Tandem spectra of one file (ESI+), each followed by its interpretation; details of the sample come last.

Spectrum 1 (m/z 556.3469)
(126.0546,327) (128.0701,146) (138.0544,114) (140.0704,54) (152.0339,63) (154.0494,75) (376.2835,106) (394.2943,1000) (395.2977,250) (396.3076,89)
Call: Ion formula probably C29H50NO9+. Estimated probability 0.65. Elutes at 6.1 min.
Assigned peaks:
126.0546: C6H8NO2+
128.0701: C6H10NO2+
138.0544: C7H8NO2+
140.0704: C7H10NO2+
152.0339: C7H6NO3+
154.0494: C7H8NO3+
376.2835: C23H38NO3+
394.2943: C23H40NO4+

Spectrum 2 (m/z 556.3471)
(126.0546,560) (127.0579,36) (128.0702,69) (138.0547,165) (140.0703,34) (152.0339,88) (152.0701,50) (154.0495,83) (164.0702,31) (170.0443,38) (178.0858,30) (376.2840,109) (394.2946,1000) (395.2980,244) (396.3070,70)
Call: Ion formula probably C29H50NO9+. Estimated probability 0.65. Elutes at 6.1 min.
Assigned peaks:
126.0546: C6H8NO2+
128.0702: C6H10NO2+
138.0547: C7H8NO2+
152.0339: C7H6NO3+
152.0701: C8H10NO2+
154.0495: C7H8NO3+
376.2840: C23H38NO3+
394.2946: C23H40NO4+

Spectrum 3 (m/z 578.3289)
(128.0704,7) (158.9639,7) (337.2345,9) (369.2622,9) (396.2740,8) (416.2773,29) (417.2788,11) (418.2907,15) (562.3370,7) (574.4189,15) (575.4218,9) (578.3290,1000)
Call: Losses from the precursor: C6H10O5 to 416.2773. Small ions: 128.0704 C6H10NO2+. Formula: undetermined. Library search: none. Elutes at 6.4 min.

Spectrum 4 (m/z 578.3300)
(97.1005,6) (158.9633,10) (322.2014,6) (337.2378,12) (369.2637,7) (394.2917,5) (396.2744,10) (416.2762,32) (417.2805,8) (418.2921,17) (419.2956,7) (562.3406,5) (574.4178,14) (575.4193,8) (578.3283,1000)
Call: Losses from the precursor: C6H10O5 to 416.2762. Small ions: 97.1005 C7H13+. Formula: undetermined. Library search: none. Elutes at 6.5 min.

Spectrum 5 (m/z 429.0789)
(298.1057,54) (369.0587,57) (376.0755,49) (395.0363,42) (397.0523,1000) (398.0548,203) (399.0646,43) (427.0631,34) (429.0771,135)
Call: Likely formula C19H18O10 ([M+Na]+, ion C19H18NaO10+). Estimated probability 0.88. Elutes at 3.5 min.
Assigned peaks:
369.0587: C19H13O8+ (loss of H5NaO2)
397.0523: C18H14NaO9+ (loss of CH4O)
429.0771: C19H18NaO10+ (precursor)
Possible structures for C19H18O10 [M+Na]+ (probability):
Aspermicrone A, COC1OC2(OCc3c(C)c(O)c(O)c(O)c32)C(=O)c2c(O)c(O)c(O)c(C)c21: 10%
something else: 90%

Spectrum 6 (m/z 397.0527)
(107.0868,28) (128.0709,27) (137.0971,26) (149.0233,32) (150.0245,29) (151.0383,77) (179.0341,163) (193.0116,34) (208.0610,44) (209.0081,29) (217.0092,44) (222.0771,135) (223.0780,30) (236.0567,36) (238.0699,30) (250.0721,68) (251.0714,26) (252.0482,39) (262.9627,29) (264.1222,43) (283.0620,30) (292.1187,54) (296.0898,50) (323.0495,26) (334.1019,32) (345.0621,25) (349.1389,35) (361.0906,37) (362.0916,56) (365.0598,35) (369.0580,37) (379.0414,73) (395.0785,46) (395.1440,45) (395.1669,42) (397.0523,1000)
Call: Losses from the precursor: H2O to 379.0414, CO to 369.0580. Formula: undetermined. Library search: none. Elutes at 3.4 min.

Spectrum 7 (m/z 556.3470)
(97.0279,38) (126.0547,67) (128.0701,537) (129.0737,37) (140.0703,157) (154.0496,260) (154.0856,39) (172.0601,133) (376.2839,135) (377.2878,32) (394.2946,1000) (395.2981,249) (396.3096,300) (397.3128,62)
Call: Ion formula probably C29H50NO9+. Estimated probability 0.65. Elutes at 6.4 min.
Assigned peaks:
126.0547: C6H8NO2+
128.0701: C6H10NO2+
140.0703: C7H10NO2+
154.0496: C7H8NO3+
172.0601: C7H10NO4+
376.2839: C23H38NO3+
394.2946: C23H40NO4+
396.3096: C23H42NO4+

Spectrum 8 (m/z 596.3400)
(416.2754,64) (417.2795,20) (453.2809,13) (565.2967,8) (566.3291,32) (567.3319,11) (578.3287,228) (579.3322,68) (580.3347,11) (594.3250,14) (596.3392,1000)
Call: Losses from the precursor: H2O to 578.3287, CH2O to 566.3291. Formula candidates: C29H51NNaO10+ (72% of fragment height). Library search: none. Elutes at 6.1 min.

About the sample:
Source given for the study: culture-fungus
Instrument: maXis
Study design: A deep-sea marine fungus from Antarctic trench sediment was grown on rice medium and extracted with methanol. The extract was separated by vacuum liquid chromatography into fractions, which were analysed by LC-MS.
Sample: medium: rice; material: fungal culture extract on rice medium; method: maXis QTOF LC-MS
Title: Deep Sea Marine Fungus VLC Fractions
Keywords: Fungus, Marine, Solid media, Extracts
